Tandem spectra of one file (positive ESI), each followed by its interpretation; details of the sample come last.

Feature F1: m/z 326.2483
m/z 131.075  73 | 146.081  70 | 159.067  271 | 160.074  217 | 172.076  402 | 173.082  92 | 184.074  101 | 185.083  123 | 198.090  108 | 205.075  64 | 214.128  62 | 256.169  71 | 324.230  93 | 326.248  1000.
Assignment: The ion is C22H32NO+. It comes off at 7.2 min.

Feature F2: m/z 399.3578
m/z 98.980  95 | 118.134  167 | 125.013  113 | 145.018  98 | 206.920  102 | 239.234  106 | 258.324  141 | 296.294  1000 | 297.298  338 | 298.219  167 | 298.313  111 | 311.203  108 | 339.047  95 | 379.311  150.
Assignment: Likely formula C23H46N2O3 ([M+H]+, ion C23H47N2O3+). It comes off at 6.7 min.

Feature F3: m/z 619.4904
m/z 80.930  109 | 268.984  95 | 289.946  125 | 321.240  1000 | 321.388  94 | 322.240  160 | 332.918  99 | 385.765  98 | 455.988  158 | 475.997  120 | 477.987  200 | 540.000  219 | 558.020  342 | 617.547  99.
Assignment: The ion is C36H68NaO6+. A better scan would help confirm this. Some main peaks are unassigned, so the spectrum may be mixed. It comes off at 7.2 min.

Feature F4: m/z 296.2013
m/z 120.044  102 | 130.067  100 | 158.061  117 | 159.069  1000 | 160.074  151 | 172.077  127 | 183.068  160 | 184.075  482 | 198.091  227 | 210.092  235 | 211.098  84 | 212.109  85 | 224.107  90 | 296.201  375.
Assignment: Ranked ion formulas (unconfirmed): C20H26NO+, score 0.83. The first would be C20H25NO as [M+H]+. Assuming C20H26NO+: peaks explained: 224.107 C15H14NO+, 210.092 C14H12NO+, 198.091 C13H12NO+, 184.075 C12H10NO+, 172.077 C11H10NO+, 158.061 C10H8NO+, 120.044 C7H6NO+. It comes off at 6.4 min.

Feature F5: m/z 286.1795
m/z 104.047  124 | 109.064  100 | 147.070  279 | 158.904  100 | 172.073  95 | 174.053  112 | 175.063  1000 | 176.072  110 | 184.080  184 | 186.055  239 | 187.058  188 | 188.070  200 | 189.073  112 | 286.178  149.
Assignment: Likely formula C18H23NO2 ([M+H]+, ion C18H24NO2+). Class: Quinolines and derivatives. (p = 0.88). It comes off at 7.0 min.
Possible structures for C18H23NO2 [M+H]+ (probability): 1-hydroxy-2-(non-1-en-1-yl)quinolin-4-one, CCCCCCCC=Cc1cc(=O)c2ccccc2n1O, p=10% | other, p=90%
Peak formulas, by exact mass: 286.178 C18H24NO2+ (precursor) | 188.070 C11H10NO2+ (C7H14 lost) | 186.055 C11H8NO2+ | 176.072 C10H10NO2+ | 109.064 C7H9O+

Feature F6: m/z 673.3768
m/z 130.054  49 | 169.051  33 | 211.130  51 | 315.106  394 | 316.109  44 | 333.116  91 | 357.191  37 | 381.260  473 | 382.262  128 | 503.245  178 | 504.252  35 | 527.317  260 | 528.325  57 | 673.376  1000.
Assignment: [M+Na]+ of C32H58O13; a weak lead is Rha-Rha-C10-C10, CCCCCCCC(CC(=O)O)OC(=O)CC(CCCCCCC)OC1OC(C)C(O)C(O)C1OC1OC(C)C(O)C(O)C1O or something close to it. Class: Fatty Acyls. (p = 0.65). It comes off at 6.9 min.
Possible structures for C32H58O13 [M+Na]+ (probability): Rha-Rha-C10-C10, CCCCCCCC(CC(=O)O)OC(=O)CC(CCCCCCC)OC1OC(C)C(O)C(O)C1OC1OC(C)C(O)C(O)C1O, p=65% | CCCCCCCC(CC(=O)O)OC(=O)CC(CCCCCCC)OC1OC(C)C(O)C(OC2OC(C)C(O)C(O)C2O)C1O, p=6% | CCCCCCCC(CC(=O)O)OC(=O)CC(CCCCCCC)OC1(OC2OC(C)C(O)C(O)C2O)COC(C)C(O)C1O, p=5% | CCCCCC(C)C(CC(=O)O)OC(=O)CC(OC1OC(C)C(O)C(O)C1OC1OC(C)C(O)C(O)C1O)C(C)CCCCC, p=4% | other, p=20%
Peak formulas, by exact mass: 673.376 C32H58NaO13+ (precursor) | 527.317 C26H48NaO9+ | 381.260 C20H38NaO5+ | 211.130 C10H20NaO3+

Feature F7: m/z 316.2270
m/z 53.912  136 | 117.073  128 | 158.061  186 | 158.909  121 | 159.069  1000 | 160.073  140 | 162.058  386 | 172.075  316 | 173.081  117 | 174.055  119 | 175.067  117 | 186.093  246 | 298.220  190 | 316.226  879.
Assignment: Likely formula C20H29NO2 ([M+H]+, ion C20H30NO2+). Class: Quinolines and derivatives. (p = 0.82). It comes off at 7.1 min.
Peak formulas, by exact mass: 316.226 C20H30NO2+ (precursor) | 186.093 C12H12NO+ | 174.055 C10H8NO2+ | 172.075 C11H10NO+ | 158.061 C10H8NO+

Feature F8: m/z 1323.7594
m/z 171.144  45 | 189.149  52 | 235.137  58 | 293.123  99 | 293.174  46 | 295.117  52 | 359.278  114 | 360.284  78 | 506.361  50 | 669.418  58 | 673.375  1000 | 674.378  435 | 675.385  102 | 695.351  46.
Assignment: The ion is C64H116NaO26+. This ion alone may not settle the call. Some main peaks are unassigned, so the spectrum may be mixed. It comes off at 6.9 min.

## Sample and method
Species named by the depositors: Homo sapiens
Mass spectrometer: maXis
Preparation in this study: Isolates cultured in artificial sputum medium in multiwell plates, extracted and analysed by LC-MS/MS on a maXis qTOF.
Material: culture
Medium: artificial sputum medium
Data set: CF Strains ASM Media
Keywords: Cystic Fibrosis, isolates, pathogen
Accession: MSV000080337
